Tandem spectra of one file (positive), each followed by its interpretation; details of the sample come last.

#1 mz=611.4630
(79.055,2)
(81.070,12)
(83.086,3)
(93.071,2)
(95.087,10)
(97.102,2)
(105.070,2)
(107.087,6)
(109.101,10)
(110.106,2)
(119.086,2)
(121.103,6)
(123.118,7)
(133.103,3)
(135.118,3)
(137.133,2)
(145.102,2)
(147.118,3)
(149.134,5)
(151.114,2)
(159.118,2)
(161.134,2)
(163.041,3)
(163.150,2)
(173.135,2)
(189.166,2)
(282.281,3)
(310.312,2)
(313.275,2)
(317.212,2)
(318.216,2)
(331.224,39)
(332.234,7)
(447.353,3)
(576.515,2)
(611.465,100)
Low-mass fragments fit 135.118 C10H15+, 119.086 C9H11+, 109.101 C8H13+, 105.070 C8H9+, 95.087 C7H11+, 93.071 C7H9+, 83.086 C6H11+, 81.070 C6H9+. No confident formula. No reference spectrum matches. Retention time: 6.5 min.

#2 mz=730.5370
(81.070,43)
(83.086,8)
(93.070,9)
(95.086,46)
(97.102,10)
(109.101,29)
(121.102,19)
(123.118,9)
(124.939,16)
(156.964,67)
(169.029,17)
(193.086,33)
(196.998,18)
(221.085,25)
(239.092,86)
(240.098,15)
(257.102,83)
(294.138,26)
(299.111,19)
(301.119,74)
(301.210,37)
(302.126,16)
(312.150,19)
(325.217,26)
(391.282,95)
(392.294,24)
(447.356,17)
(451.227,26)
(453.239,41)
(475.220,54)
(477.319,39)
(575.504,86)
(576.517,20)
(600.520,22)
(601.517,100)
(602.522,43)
Tentatively PE-NMe(14:1(9Z)/20:1(11Z)), CCCCC=CCCCCCCCC(=O)OCC(COP(=O)(O)OCCNC)OC(=O)CCCCCCCCCC=CCCCCCCCC or a related isomer (C40H76NO8P, [M+H]+). Likely class: Glycerophospholipids. Confidence 0.51. Retention time: 6.6 min.
Peaks:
m/z 601.517 C39H69O4+
m/z 575.504 C37H67O4+
m/z 391.282 C24H39O4+
m/z 325.217 C22H29O2+
m/z 302.126 C14H23O5P+•
m/z 301.119 C14H22O5P+
m/z 239.092 C12H15O5+
m/z 221.085 C15H11NO+•
m/z 193.086 C11H13O3+
m/z 123.118 C9H15+
m/z 109.101 C8H13+
m/z 97.102 C7H13+
m/z 95.086 C7H11+
m/z 93.070 C7H9+
m/z 83.086 C6H11+
m/z 81.070 C6H9+

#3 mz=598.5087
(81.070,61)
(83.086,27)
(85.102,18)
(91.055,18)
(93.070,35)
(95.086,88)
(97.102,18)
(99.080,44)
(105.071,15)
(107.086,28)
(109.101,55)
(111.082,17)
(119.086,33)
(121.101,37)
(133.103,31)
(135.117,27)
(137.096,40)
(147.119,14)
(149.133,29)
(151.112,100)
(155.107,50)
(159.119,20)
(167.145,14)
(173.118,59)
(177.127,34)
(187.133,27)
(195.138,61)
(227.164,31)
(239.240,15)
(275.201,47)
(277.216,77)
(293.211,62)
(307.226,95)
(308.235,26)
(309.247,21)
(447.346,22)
Low-mass fragments fit 149.133 C11H17+, 135.117 C10H15+, 121.101 C9H13+, 119.086 C9H11+, 109.101 C8H13+, 107.086 C8H11+, 105.071 C8H9+, 97.102 C7H13+, 95.086 C7H11+, 93.070 C7H9+, 91.055 C7H7+, 85.102 C6H13+, 83.086 C6H11+, 81.070 C6H9+. Commonly read as 91.055 (benzyl or tropylium), though other structures fit. No confident formula. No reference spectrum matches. Retention time: 6.6 min.

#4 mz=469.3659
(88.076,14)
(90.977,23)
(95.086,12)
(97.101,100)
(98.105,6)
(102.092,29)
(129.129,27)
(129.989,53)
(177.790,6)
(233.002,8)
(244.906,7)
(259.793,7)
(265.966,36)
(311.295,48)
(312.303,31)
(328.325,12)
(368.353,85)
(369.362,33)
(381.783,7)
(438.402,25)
Low-mass fragments fit 102.092 C5H12NO+, 97.101 C7H13+, 95.086 C7H11+, 88.076 C4H10NO+. No confident formula. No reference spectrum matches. Retention time: 6.6 min.

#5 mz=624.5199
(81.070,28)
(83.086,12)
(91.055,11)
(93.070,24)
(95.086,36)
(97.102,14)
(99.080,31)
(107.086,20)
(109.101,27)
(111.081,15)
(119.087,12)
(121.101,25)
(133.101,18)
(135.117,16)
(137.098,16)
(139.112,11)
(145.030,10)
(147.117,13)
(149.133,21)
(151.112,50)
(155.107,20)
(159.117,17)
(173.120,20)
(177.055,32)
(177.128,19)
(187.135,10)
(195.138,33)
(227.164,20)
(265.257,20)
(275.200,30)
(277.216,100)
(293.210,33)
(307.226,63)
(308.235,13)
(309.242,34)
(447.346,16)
Best ion formula, uncertain: C37H70NO6+. Confidence 0.67. Retention time: 6.6 min.
Chance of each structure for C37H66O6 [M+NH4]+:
CCCCCCCCC=CCCCCCCCC(=O)OC(C=CC(O)CCCCC)C(=O)CCCCCCCC(=O)OC (in silico), p=0.10
other, p=0.90
Peaks:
m/z 309.242 C19H33O3+
m/z 308.235 C19H32O3+•
m/z 307.226 C19H31O3+
m/z 293.210 C18H29O3+
m/z 277.216 C18H29O2+
m/z 275.200 C18H27O2+
m/z 227.164 C13H23O3+
m/z 195.138 C12H19O2+
m/z 187.135 C13H17N+•
m/z 177.128 C12H17O+
m/z 177.055 C10H9O3+
m/z 173.120 C12H15N+•
m/z 159.117 C12H15+
m/z 155.107 C9H15O2+
m/z 151.112 C10H15O+
m/z 149.133 C11H17+
m/z 147.117 C11H15+
m/z 139.112 C9H15O+
m/z 135.117 C10H15+
m/z 133.101 C10H13+
m/z 121.101 C9H13+
m/z 111.081 C7H11O+
m/z 109.101 C8H13+
m/z 107.086 C8H11+
m/z 99.080 C6H11O+
m/z 97.102 C7H13+
m/z 95.086 C7H11+
m/z 93.070 C7H9+
m/z 91.055 C7H7+
m/z 83.086 C6H11+
m/z 81.070 C6H9+

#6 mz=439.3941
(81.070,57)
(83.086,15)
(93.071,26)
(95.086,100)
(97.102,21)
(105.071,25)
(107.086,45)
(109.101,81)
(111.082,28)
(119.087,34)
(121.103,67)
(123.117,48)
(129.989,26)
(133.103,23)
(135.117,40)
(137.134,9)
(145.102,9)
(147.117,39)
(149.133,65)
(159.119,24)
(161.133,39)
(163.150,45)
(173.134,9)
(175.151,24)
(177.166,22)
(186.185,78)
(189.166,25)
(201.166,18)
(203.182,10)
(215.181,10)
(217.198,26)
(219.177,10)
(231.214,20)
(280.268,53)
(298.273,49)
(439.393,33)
Best ion formula, uncertain: C31H51O+. Confidence 0.82. Retention time: 6.6 min.
Peaks:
m/z 439.393 precursor
m/z 161.133 C12H17+
m/z 149.133 C11H17+
m/z 147.117 C11H15+
m/z 135.117 C10H15+
m/z 123.117 C9H15+
m/z 109.101 C8H13+
m/z 107.086 C8H11+
m/z 105.071 C8H9+
m/z 97.102 C7H13+
m/z 95.086 C7H11+
m/z 93.071 C7H9+
m/z 83.086 C6H11+
m/z 81.070 C6H9+

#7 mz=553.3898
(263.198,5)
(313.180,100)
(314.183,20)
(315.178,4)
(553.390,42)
Ion C30H58NaO5S+, likely [M+Na]+ of C30H58O5S; structure open. Confidence 0.71. Retention time: 6.6 min.
Chance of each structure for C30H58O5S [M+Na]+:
Didodecyl 3,3'-sulphinylbispropionate, CCCCCCCCCCCCOC(=O)CC[S+]([O-])CCC(=O)OCCCCCCCCCCCC, p=0.37
other, p=0.63
Peaks:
m/z 553.390 precursor
m/z 313.180 C15H30NaO3S+
m/z 263.198 C15H28NaO2+

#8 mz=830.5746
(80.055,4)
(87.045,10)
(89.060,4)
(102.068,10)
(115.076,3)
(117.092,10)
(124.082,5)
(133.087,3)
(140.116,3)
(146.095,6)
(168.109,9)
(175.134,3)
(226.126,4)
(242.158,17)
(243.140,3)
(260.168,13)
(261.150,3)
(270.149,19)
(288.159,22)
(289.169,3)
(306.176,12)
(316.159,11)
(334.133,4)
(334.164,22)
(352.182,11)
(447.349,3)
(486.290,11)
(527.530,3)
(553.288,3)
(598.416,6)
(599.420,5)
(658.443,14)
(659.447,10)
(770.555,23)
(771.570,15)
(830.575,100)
Precursor loses C2H4O2 to 770.555. Low-mass fragments fit 115.076 C6H11O2+, 89.060 C4H9O2+, 87.045 C4H7O2+. Commonly read as 89.060 (polyethylene glycol unit), though other structures fit. No confident formula. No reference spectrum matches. Retention time: 6.6 min.

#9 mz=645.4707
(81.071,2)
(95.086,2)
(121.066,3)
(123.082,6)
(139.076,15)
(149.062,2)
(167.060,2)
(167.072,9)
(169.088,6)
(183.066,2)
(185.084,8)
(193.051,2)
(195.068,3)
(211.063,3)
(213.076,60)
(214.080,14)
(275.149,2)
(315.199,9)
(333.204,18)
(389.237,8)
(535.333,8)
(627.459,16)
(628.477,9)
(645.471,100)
Best ion formula, uncertain: C37H66NaO7+. This scan alone may not settle the call. Confidence 0.84. Retention time: 6.6 min.
Chance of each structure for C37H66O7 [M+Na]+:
Bullatacin, CCCCCCCCCCC(O)C1CCC(C2CCC(C(O)CCCCCCCCCCC(O)CC3=CC(C)OC3=O)O2)O1, p=0.18
Squamocin, CCCCCCC(O)CCCC(O)C1CCC(C2CCC(C(O)CCCCCCCCCCCCC3=CC(C)OC3=O)O2)O1, p=0.07
Bullatacinone, CCCCCCCCCCC(O)C1CCC(C2CCC(C(O)CCCCCCCCCCC3CC(CC(C)=O)C(=O)O3)O2)O1, p=0.04
other, p=0.71
Peaks:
m/z 645.471 precursor
m/z 627.459 C37H64NaO6+ (loss of H2O)
m/z 333.204 C18H30NaO4+
m/z 213.076 C10H13O5+
m/z 139.076 C8H11O2+

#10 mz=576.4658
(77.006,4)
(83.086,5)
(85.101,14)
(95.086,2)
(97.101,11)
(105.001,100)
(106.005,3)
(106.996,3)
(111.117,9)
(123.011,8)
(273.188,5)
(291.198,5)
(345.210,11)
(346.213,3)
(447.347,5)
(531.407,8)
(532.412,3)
Ion C32H66NO5S+, likely [M+NH4]+ of C32H62O5S; structure open. Likely class: Carboxylic acids and derivatives. Confidence 0.81. Retention time: 6.6 min.
Chance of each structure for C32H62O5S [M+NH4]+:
CCCCCCCCCCCCCCOC(=O)CCS(=O)CCC(=O)OCCCCCCCCCCCC (in silico), p=0.19
other, p=0.81
Peaks:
m/z 531.407 C30H59O5S+ (loss of C2H7N)
m/z 291.198 C15H31O3S+
m/z 273.188 C15H29O2S+
m/z 123.011 C3H7O3S+
m/z 111.117 C8H15+
m/z 105.001 C3H5O2S+
m/z 97.101 C7H13+
m/z 85.101 C6H13+
m/z 83.086 C6H11+
m/z 77.006 C2H5OS+

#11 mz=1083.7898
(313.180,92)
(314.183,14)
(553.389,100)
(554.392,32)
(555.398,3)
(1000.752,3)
The ion is C60H116NaO10S2+. Another ion of the same compound would help confirm this. Some main peaks are unassigned, so the spectrum may be mixed. Retention time: 6.6 min.

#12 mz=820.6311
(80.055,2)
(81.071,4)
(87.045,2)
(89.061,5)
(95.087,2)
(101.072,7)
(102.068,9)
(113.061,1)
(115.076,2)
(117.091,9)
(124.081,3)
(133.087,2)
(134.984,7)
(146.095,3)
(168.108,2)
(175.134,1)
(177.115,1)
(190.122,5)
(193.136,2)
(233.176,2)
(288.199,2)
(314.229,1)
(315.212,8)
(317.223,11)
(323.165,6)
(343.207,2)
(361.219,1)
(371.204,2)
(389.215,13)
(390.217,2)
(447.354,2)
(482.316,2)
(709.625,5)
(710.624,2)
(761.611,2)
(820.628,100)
Probably HexCer 40:2;O3, C46H87NO9, as [M+Na]+. Another ion of the same compound would help confirm this. Confidence 0.77. Retention time: 6.6 min.
Peaks:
m/z 820.628 precursor
m/z 371.204 C17H32NaO7+
m/z 343.207 C25H27O+
m/z 323.165 C21H23O3+
m/z 314.229 C15H33NNaO4+
m/z 233.176 C12H25O4+
m/z 190.122 C12H16NO+
m/z 146.095 C8H13NNa+
m/z 117.091 C6H13O2+
m/z 115.076 C6H11O2+
m/z 95.087 C7H11+
m/z 87.045 C4H7O2+
m/z 81.071 C6H9+

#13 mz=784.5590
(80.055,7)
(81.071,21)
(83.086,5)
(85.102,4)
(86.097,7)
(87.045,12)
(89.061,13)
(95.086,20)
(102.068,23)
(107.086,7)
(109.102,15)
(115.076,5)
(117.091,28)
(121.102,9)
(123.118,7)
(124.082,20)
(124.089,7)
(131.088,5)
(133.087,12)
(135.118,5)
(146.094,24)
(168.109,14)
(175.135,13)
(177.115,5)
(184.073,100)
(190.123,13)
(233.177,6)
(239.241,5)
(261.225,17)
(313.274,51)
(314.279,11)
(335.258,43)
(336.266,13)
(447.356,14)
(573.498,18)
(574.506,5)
Low-mass fragments fit 121.102 C9H13+, 107.086 C8H11+, 95.086 C7H11+, 89.061 C4H9O2+, 87.045 C4H7O2+, 86.097 C5H12N+, 83.086 C6H11+, 81.071 C6H9+. No confident formula. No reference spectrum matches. Retention time: 6.6 min.

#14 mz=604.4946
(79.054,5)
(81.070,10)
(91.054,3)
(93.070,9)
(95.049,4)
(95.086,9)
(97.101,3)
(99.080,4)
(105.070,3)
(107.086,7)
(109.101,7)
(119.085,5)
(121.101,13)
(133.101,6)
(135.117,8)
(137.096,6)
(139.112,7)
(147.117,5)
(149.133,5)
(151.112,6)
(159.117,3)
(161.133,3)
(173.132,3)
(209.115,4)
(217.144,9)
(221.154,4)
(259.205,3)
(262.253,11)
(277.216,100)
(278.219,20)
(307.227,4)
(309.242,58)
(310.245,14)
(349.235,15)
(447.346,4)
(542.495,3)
Best ion formula, uncertain: C37H66NO5+. Retention time: 6.6 min.
Peaks:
m/z 349.235 C21H33O4+
m/z 309.242 C19H33O3+
m/z 277.216 C18H29O2+
m/z 262.253 C18H32N+
m/z 221.154 C14H21O2+
m/z 217.144 C11H21O4+
m/z 151.112 C10H15O+
m/z 149.133 C11H17+
m/z 147.117 C11H15+
m/z 139.112 C9H15O+
m/z 137.096 C9H13O+
m/z 135.117 C10H15+
m/z 133.101 C10H13+
m/z 121.101 C9H13+
m/z 119.085 C9H11+
m/z 109.101 C8H13+
m/z 107.086 C8H11+
m/z 99.080 C6H11O+
m/z 95.086 C7H11+
m/z 93.070 C7H9+
m/z 81.070 C6H9+
m/z 79.054 C6H7+

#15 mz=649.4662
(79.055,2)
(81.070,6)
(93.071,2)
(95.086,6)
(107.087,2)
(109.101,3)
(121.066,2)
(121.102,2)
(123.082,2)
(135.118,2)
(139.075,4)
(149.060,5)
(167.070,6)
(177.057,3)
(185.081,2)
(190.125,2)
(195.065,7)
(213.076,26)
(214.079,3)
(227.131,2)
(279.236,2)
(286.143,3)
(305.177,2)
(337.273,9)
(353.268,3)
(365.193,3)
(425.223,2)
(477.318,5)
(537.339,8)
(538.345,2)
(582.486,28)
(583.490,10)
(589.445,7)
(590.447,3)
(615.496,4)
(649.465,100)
Ion C36H66NaO8+, likely [M+Na]+ of C36H66O8; structure open. Likely class: Carboxylic acids and derivatives. This scan alone may not settle the call. Confidence 0.85. Retention time: 6.6 min.
Peaks:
m/z 649.465 precursor
m/z 589.445 C34H62NaO6+ (loss of C2H4O2)
m/z 537.339 C28H50NaO8+
m/z 477.318 C26H46NaO6+
m/z 365.193 C18H30NaO6+
m/z 305.177 C18H25O4+
m/z 286.143 C14H22O6+•
m/z 213.076 C10H13O5+
m/z 195.065 C10H11O4+
m/z 185.081 C9H13O4+
m/z 167.070 C9H11O3+
m/z 149.060 C9H9O2+
m/z 139.075 C8H11O2+
m/z 121.102 C9H13+
m/z 109.101 C8H13+
m/z 107.087 C8H11+
m/z 95.086 C7H11+
m/z 93.071 C7H9+
m/z 81.070 C6H9+
m/z 79.055 C6H7+

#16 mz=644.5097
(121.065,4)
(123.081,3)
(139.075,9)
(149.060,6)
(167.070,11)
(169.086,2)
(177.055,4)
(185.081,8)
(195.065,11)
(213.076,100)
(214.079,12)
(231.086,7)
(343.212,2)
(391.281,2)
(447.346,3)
Ion C36H70NO8+, likely [M+NH4]+ of C36H66O8; structure open. Confidence 0.78. Retention time: 6.6 min.
Peaks:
m/z 231.086 C10H15O6+
m/z 213.076 C10H13O5+
m/z 195.065 C10H11O4+
m/z 185.081 C9H13O4+
m/z 177.055 C10H9O3+
m/z 167.070 C9H11O3+
m/z 149.060 C9H9O2+
m/z 139.075 C8H11O2+
m/z 121.065 C8H9O+

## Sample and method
Sample origin: Zea mays with Bacillus subtilis
Mass spectrometer: Q-Exactive
Preparation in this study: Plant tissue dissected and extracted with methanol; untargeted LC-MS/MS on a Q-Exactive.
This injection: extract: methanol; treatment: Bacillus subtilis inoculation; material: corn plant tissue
Project: Corn-Bacillus Interaction V
